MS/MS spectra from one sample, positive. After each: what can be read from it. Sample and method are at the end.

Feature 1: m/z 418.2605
122.027(41)(C3H8NO2S+) 173.120(32) 179.145(29) 197.157(31) 277.218(26) 279.233(42)(C18H31O2+ (loss of C3H9NO3S)) 400.255(23)(C21H38NO4S+ (loss of H2O)) 416.241(54) 416.303(100) 418.259(43)(C21H40NO5S+ precursor)
Best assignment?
Ion formula probably C21H40NO5S+. A better scan would help confirm this. (p = 0.83). Retention 312 s.

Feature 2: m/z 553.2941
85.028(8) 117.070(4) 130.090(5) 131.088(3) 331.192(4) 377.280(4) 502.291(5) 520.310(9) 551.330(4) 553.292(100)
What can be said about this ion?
By mass alone: 117.070 C9H9+. Retention 313 s.

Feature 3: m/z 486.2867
109.100(24)(C8H13+) 126.023(29) 127.111(31)(C8H15O+) 135.118(32)(C10H15+) 160.043(26)(C6H10NO2S+) 162.023(100)(C5H8NO3S+) 180.031(83)(C5H10NO4S+) 203.181(26) 465.286(80) 466.281(67)
Annotation?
Ion formula probably C25H44NO6S+. A better scan would help confirm this. (p = 0.79). Retention 314 s.

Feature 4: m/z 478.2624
126.022(9)(C2H8NO3S+) 175.147(4)(C13H19+) 177.128(6)(C12H17O+) 208.066(4) 217.160(5) 335.238(8) 353.249(12) 460.249(9)(C26H38NO4S+ (loss of H2O)) 464.285(15) 478.261(100)(C26H40NO5S+ precursor)
What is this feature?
Ion formula probably C26H40NO5S+. Likely class: Steroids and steroid derivatives. (p = 0.89). Retention 315 s.

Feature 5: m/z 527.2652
160.043(18) 173.095(17)(C12H13O+) 300.126(15) 393.277(48) 411.290(100)(C24H43O3S+ (loss of C3O5)) 412.291(36) 429.302(89)(C27H41O4+ (loss of H2O4S)) 430.304(33) 447.317(15) 489.336(14)
What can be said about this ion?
Ion formula probably C27H43O8S+. A better scan would help confirm this. (p = 0.85). Retention 316 s.

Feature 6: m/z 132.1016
86.097(99)(C5H12N+ (loss of CH2O2)) 86.118(4) 87.100(13) 90.948(6) 96.886(3) 106.015(11) 113.963(24) 126.970(8) 132.101(100)(C6H14NO2+ precursor)
What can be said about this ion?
[M+H]+ of C6H13NO2; a weak lead is Leucine, CC(C)CC(N)C(=O)O or something close to it. Likely class: Carboxylic acids and derivatives. A better scan would help confirm this. (p = 0.56). Retention 317 s.
Ranked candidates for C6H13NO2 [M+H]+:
  Leucine, CC(C)CC(N)C(=O)O 0.56
  Isoleucine, CCC(C)C(N)C(=O)O 0.06
  other 0.38

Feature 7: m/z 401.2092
124.040(38)(C6H6NO2+) 126.023(25)(C2H8NO3S+) 164.039(26)(C5H10NO3S+) 221.150(37)(C9H21N2O4+ (loss of C10H12OS)) 222.185(48)(C14H24NO+ (loss of C5H9NO4S)) 239.167(49) 280.174(38)(C16H26NOS+ (loss of C3H7NO4)) 308.168(100)(C17H26NO2S+ (loss of C2H7NO3)) 399.322(24) 401.208(77)(C19H33N2O5S+ precursor)
Best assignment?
Ion C19H33N2O5S+, likely [M+H]+ of C19H32N2O5S; structure open. A better scan would help confirm this. (p = 0.75). Retention 321 s.

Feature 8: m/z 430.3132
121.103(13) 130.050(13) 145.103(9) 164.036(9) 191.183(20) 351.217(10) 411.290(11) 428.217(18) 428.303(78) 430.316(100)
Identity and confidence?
Not annotated. Retention 322 s.

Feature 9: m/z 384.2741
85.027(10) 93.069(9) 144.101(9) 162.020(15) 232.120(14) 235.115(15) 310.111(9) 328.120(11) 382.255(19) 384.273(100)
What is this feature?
The ion is C21H38NO5+. A better scan would help confirm this. Retention 323 s.

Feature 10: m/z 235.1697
161.134(8) 164.060(4) 175.108(5) 175.152(8) 191.101(7) 204.089(6) 217.159(51)(C15H21O+ (loss of H2O)) 218.162(17) 219.159(5) 235.168(100)(C15H23O2+ precursor)
Which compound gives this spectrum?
Ion C15H23O2+, likely [M+H]+ of C15H22O2; structure open. (p = 0.76). Retention 327 s.

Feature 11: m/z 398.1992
81.070(3) 95.084(3) 135.079(3) 217.160(52) 218.164(8) 235.170(100) 236.170(15)(C11H26NO2S+ (loss of C9H6O3)) 321.237(3) 396.245(4) 398.194(8)
Which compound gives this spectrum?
Ion formula probably C20H32NO5S+. (p = 0.67). Retention 327 s.
Ranked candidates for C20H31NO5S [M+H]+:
  CC(=O)NC(CSCc1cc(C(C)(C)C)c(O)c(C(C)(C)CO)c1)C(=O)O (in silico) 0.15
  other 0.85

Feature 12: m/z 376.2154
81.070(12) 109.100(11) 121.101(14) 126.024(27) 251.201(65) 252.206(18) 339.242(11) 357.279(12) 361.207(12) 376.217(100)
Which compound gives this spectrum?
Ion formula probably C18H34NO5S+. A better scan would help confirm this. Retention 329 s.

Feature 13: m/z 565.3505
121.103(6)(C9H13+) 126.023(18)(C2H8NO3S+) 197.133(6)(C15H17+) 315.257(13) 438.322(11) 440.339(19)(C25H46NO5+ (loss of C2H7NO3S)) 441.337(7)(C26H49O3S+ (loss of CH4N2O5)) 562.345(8) 563.342(54) 565.349(100)(C27H53N2O8S+ precursor)
Annotation?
Ion C27H53N2O8S+, likely [M+H]+ of C27H52N2O8S; structure open. A better scan would help confirm this. (p = 0.71). Retention 329 s.
Ranked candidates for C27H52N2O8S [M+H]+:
  C[N+](C)(C)CC(CC(=O)[O-])OC(=O)CCCCCCCCCCCCCCCCC(=O)NCCS(=O)(=O)O (in silico) 0.14
  other 0.86

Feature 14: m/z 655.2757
126.023(4) 165.091(25)(C10H13O2+) 166.094(3) 266.107(16) 353.249(3) 427.357(4) 523.246(4) 537.250(4) 596.271(4) 655.279(100)(C33H44NaO12+ precursor)
Annotation?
Ion formula probably C33H44NaO12+. A better scan would help confirm this. (p = 0.58). Retention 329 s.

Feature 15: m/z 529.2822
145.101(6)(C11H13+) 160.043(10) 197.080(13)(C10H13O4+) 393.280(5)(C24H41O2S+ (loss of C3H4O6)) 395.296(39) 396.298(7) 411.293(11) 413.305(100)(C24H45O3S+ (loss of C3O5)) 414.307(29) 431.311(7)(C27H43O4+ (loss of H2O4S))
What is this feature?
Ion formula probably C27H45O8S+. Likely class: Steroids and steroid derivatives. (p = 0.66). Retention 333 s.

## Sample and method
Sample origin: Mus musculus
MS platform: maXis
Preparation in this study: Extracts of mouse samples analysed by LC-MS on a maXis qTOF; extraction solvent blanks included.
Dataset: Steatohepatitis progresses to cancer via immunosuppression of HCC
